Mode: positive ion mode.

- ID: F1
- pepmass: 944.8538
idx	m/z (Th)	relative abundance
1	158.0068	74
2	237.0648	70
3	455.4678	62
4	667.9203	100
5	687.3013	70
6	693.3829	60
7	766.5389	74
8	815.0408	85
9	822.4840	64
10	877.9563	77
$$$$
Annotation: Ion formula probably C60H114NO6+. A better scan would help confirm this. RT = 1.4 min

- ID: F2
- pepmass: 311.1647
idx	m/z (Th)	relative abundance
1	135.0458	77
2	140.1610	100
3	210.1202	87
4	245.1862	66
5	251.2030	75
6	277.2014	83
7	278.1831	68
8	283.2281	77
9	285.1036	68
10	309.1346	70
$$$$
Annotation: Ion formula probably C20H23O3+. A better scan would help confirm this. Some main peaks are unassigned, so the spectrum may be mixed. RT = 6.2 min

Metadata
Species: Homo sapiens
Acquired on: maXis
Method: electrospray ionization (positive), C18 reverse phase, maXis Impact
Clinical group: healthy
Extract: ethanol-water (1:1)
Material: skin swab
Study: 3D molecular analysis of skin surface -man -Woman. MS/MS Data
